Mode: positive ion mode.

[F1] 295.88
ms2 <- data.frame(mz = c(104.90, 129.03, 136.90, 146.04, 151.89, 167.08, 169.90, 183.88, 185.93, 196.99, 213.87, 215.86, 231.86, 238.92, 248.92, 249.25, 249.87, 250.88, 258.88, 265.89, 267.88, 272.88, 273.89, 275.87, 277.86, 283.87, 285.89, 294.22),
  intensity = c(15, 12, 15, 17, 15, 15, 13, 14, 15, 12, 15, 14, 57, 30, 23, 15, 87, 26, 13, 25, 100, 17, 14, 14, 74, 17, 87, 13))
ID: Reads as inorganic or metal-containing ion. Estimated probability 0.65. RT = 1.8 min

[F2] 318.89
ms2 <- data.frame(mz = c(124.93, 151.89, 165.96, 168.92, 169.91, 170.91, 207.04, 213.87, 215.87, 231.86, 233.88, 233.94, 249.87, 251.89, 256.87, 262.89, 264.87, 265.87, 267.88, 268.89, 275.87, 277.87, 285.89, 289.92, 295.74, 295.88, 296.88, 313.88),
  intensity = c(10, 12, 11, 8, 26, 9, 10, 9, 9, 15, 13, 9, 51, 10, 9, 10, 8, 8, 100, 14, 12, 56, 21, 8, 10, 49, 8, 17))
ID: Reads as inorganic or metal-containing ion. Estimated probability 0.65. RT = 1.9 min

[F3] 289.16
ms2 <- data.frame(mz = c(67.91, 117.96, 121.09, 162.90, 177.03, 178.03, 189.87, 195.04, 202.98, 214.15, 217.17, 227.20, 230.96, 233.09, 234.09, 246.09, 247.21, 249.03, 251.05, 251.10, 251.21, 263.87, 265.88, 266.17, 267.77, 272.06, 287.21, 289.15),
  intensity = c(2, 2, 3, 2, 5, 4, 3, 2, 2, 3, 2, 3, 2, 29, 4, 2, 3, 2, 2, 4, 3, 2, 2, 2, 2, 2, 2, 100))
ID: [M+Na]+ of C12H27O4P; best candidate, uncertain: Triisobutyl phosphate, CC(C)COP(=O)(OCC(C)C)OCC(C)C. Estimated probability 0.63. RT = 14.8 min.
Candidates for C12H27O4P [M+Na]+, with the chance of each: 0.63 Triisobutyl phosphate, CC(C)COP(=O)(OCC(C)C)OCC(C)C | 0.37 something else

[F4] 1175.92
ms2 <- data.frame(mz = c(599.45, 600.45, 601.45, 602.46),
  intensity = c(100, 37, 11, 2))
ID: Best ion formula, uncertain: C64H128NaO16+. This ion alone may not settle the call. RT = 17.6 min

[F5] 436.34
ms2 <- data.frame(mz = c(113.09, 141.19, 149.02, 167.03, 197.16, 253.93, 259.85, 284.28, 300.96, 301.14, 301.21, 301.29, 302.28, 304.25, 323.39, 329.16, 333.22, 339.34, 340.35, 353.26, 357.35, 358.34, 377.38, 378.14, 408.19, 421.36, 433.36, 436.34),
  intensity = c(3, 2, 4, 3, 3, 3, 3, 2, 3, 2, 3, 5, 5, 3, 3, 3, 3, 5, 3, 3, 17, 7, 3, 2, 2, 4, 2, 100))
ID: Best ion formula, uncertain: C26H46NO4+. RT = 18.2 min

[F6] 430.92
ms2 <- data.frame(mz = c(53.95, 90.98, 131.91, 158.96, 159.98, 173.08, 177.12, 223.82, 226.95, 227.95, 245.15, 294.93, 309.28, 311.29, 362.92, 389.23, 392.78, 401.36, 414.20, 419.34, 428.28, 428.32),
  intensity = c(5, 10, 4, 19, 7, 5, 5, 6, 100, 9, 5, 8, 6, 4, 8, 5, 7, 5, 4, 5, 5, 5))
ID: Reads as inorganic or metal-containing ion. Estimated probability 0.80. RT = 19.9 min

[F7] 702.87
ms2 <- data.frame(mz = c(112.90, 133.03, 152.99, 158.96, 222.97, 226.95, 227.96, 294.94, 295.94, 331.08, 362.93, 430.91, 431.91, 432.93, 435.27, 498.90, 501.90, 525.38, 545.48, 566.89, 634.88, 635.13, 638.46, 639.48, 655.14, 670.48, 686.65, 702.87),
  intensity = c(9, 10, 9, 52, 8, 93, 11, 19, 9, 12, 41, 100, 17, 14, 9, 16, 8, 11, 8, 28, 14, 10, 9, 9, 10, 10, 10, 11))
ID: Probably not a sample metabolite as such: salt cluster ion, C10H6O16F6Na9+. A better scan would help confirm this. Estimated probability 0.80. RT = 20.0 min

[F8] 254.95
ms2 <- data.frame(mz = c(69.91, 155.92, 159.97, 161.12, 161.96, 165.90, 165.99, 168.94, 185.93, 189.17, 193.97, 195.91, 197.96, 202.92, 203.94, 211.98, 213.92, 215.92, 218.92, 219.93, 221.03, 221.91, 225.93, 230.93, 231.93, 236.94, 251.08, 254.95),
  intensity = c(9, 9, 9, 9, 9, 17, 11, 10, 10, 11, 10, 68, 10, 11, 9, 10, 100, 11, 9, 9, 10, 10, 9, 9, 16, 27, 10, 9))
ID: Reads as inorganic or metal-containing ion. Estimated probability 0.65. RT = 20.6 min

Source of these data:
Source: Peltigera hymenina (lichen)
Instrument: maXis
Study design: Surface scrapes from 110 spots of a single Peltigera lichen piece were extracted and analysed by LC-MS/MS to map small molecules and assign them to the microbial producers. The runs are spatial samples of one specimen, with no treatment groups.
Material: lichen surface scrape
Extract: 50:50 acetonitrile/water
Method: UHPLC C18, Maxis Q-TOF, positive ESI
Title: Peltigera sp Lichen Average Surface Scrape
Accession: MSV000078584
